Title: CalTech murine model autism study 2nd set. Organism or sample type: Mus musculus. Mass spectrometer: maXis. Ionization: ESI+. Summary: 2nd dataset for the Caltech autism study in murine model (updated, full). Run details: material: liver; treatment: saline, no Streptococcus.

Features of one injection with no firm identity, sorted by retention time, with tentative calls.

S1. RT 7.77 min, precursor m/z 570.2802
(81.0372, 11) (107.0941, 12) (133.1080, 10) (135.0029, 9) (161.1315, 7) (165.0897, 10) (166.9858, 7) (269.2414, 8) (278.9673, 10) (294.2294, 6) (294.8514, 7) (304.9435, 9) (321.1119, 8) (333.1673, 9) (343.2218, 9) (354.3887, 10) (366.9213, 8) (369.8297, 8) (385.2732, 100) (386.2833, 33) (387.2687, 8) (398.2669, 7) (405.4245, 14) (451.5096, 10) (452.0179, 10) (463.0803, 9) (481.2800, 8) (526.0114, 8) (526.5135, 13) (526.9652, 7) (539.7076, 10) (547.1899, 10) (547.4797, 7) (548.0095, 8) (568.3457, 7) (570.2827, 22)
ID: Ion formula probably C28H45NO9P+. A better scan would help confirm this.

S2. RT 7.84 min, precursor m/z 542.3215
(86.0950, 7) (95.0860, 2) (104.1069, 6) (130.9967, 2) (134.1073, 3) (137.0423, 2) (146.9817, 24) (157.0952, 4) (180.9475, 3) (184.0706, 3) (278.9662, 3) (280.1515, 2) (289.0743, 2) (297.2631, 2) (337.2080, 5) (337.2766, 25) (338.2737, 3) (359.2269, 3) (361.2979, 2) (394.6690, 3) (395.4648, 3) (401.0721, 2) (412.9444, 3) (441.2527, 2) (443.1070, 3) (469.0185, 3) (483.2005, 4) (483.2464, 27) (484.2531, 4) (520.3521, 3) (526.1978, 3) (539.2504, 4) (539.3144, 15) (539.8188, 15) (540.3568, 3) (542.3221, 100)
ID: Losses from the precursor: C3H9N to 483.2464. Tentatively the lipid LPC 18:2 (C26H50NO7P, [M+Na]+).

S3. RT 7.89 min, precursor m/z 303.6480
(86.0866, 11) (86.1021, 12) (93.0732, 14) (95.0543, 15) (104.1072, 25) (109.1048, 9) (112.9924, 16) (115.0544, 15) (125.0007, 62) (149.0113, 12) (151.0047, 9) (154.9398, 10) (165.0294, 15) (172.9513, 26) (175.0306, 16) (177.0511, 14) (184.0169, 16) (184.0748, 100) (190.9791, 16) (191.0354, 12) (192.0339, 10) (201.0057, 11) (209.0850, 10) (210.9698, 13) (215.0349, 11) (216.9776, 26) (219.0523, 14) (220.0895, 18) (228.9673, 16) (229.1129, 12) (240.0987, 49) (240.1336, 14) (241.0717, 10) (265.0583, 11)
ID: No annotation.

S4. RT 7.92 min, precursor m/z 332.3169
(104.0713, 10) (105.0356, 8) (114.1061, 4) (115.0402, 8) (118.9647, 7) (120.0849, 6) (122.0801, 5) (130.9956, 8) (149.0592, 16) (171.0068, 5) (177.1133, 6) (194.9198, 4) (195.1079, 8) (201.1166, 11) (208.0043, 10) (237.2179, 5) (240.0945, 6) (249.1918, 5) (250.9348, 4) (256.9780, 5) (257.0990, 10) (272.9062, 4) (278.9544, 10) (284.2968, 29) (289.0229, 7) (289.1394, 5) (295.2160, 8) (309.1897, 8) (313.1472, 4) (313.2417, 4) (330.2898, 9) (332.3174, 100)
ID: The ion is C19H42NO3+. A better scan would help confirm this.

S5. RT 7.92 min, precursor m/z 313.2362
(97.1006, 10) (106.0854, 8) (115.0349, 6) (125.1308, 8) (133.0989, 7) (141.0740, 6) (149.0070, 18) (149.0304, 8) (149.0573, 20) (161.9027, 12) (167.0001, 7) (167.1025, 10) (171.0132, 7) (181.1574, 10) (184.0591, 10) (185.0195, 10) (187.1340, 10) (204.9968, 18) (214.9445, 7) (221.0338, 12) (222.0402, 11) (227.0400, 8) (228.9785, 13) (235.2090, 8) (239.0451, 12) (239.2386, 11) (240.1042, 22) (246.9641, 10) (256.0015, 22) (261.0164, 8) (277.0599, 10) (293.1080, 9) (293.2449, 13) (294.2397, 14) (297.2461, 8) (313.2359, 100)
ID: The ion is C18H33O4+. A better scan would help confirm this. Some main peaks are unassigned, so the spectrum may be mixed.

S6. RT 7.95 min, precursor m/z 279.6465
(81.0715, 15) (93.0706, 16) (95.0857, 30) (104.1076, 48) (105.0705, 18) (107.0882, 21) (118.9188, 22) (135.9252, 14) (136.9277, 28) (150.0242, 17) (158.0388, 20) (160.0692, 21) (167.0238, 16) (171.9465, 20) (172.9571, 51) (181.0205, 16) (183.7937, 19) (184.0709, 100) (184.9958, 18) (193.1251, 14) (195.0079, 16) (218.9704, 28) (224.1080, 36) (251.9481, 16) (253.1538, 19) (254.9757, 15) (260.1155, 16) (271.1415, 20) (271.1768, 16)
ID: No annotation.

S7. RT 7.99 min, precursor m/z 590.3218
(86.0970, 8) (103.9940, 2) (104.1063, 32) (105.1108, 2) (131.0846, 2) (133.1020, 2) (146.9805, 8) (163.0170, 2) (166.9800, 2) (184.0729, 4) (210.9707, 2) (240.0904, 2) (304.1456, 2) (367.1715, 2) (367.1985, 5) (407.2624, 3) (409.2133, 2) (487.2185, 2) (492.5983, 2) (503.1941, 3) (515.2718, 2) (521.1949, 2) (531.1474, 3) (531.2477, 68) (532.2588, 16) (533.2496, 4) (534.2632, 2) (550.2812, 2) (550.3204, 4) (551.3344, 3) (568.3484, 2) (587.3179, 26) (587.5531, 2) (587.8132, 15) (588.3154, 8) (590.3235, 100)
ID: Losses from the precursor: C3H9N to 531.2477. Likely the lipid LPC 22:6 (C30H50NO7P, [M+Na]+).

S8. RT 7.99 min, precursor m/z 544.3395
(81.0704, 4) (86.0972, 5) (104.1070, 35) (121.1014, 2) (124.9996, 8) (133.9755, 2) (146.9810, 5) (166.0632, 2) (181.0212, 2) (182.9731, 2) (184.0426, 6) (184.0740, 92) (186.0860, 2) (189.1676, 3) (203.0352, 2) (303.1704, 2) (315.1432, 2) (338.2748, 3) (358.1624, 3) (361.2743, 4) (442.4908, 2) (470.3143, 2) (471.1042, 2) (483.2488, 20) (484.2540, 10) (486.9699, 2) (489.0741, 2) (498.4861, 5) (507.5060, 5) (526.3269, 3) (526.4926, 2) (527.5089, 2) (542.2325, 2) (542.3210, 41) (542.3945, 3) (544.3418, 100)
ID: Likely the lipid LPC 20:4 (C28H50NO7P, [M+H]+).

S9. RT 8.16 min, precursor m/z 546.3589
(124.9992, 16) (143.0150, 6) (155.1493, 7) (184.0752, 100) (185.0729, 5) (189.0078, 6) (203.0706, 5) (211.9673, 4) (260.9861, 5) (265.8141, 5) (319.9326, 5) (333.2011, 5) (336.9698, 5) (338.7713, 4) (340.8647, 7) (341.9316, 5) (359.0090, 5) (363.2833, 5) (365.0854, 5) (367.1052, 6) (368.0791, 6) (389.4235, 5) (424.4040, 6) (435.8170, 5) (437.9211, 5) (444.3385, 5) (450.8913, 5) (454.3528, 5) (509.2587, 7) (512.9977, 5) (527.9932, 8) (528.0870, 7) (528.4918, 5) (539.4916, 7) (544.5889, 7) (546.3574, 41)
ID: Ion formula probably C28H53NO7P+.

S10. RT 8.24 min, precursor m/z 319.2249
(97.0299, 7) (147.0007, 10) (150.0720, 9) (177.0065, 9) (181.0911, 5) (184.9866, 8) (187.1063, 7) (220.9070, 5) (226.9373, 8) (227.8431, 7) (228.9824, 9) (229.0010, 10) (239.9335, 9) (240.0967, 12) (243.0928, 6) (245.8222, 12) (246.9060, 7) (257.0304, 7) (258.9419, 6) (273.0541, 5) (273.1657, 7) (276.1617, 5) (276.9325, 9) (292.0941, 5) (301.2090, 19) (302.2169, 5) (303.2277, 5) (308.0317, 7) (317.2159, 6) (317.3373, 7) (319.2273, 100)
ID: The ion is C18H32NaO3+. This ion alone may not settle the call.

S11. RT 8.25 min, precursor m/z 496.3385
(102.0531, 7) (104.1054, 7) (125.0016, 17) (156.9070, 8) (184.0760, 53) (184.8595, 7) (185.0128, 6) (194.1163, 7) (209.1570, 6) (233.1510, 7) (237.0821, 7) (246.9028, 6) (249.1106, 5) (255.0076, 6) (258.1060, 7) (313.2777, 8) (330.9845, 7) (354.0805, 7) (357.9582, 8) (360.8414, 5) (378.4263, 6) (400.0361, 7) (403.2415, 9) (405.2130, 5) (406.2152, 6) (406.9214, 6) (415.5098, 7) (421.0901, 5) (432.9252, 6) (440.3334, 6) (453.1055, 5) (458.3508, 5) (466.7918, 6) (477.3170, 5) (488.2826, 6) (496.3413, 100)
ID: The ion is C24H51NO7P+.

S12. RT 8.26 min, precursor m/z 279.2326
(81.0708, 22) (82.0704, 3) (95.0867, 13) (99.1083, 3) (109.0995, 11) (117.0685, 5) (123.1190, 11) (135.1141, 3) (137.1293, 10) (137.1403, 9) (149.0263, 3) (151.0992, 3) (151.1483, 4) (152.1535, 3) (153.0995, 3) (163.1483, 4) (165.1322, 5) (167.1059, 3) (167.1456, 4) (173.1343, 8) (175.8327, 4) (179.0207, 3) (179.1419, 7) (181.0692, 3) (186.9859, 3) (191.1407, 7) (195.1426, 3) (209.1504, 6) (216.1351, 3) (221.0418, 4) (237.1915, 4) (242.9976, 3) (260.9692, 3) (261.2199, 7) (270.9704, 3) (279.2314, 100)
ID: The ion is C18H31O2+.

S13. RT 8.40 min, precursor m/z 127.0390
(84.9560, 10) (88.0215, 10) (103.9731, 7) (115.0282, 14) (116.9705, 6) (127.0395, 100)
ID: Ion formula probably C6H7O3+.

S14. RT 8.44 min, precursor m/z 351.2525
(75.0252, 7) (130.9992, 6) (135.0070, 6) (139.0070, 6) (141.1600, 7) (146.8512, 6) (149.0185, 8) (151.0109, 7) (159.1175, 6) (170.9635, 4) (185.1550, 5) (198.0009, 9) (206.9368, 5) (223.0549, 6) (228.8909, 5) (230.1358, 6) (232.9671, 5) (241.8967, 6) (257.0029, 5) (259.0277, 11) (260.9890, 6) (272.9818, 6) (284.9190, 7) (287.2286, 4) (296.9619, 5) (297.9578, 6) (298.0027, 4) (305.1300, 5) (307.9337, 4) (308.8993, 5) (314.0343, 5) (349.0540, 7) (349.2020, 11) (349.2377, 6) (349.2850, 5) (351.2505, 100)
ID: Ion formula probably C19H36NaO4+. This ion alone may not settle the call.

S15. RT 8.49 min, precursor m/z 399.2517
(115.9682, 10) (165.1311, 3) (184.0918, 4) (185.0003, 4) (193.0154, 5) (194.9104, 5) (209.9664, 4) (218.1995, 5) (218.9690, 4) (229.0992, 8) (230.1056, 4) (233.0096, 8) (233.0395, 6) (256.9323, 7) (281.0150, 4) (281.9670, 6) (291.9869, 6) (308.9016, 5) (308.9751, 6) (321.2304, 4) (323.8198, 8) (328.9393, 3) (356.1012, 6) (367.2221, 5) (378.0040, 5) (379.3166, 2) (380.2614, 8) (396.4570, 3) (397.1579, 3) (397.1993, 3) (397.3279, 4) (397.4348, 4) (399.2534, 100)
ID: Ion formula probably C18H40O7P+. A better scan would help confirm this.
